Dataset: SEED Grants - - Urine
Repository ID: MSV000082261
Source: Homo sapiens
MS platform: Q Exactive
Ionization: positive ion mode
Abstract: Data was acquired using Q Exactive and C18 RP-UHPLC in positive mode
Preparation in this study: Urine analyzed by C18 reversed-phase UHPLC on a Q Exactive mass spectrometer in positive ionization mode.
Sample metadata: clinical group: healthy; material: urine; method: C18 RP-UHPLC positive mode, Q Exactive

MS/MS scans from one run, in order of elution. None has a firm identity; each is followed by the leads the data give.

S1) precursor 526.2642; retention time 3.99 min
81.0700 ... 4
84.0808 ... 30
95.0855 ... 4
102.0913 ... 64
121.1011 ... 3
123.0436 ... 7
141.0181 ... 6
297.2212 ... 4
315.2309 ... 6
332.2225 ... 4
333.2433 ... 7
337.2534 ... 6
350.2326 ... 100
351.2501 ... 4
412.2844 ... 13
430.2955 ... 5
Tentative composition C26H40NO10+. Another ion of the same compound would help confirm this. Estimated probability 0.58.
Peaks: 350.2326 C20H32NO4+; 337.2534 C24H33O+; 333.2433 C21H33O3+; 315.2309 C21H31O2+; 141.0181 C6H5O4+; 123.0436 C7H7O2+; 102.0913 C5H12NO+; 84.0808 C5H10N+; 81.0700 C6H9+

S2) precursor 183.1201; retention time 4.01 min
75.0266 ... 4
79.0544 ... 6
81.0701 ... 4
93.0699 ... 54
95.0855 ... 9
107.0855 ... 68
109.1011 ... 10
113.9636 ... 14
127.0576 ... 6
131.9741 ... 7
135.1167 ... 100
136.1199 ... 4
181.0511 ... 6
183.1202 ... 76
C11H19S+; most likely C11H18S as [M+H]+. No structure assigned. Estimated probability 0.80.
Peaks: 183.1202 precursor; 135.1167 C10H15+ (loss of CH4S); 127.0576 C7H11S+ (loss of C4H8); 109.1011 C8H13+ (loss of C3H6S); 107.0855 C8H11+ (loss of C3H8S); 95.0855 C7H11+ (loss of C4H8S); 93.0699 C7H9+ (loss of C4H10S); 79.0544 C6H7+

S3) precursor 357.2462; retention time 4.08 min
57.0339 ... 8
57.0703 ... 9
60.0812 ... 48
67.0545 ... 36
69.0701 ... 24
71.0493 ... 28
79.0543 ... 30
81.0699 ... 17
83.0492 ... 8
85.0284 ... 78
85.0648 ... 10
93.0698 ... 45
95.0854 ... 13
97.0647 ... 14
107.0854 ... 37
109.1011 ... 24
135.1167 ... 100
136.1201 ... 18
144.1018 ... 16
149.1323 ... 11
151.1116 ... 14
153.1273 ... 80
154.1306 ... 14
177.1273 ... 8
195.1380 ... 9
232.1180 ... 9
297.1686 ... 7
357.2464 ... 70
Tentative composition C19H34NO5+. What was isolated is the M+1 isotope of that ion. Estimated probability 0.73.
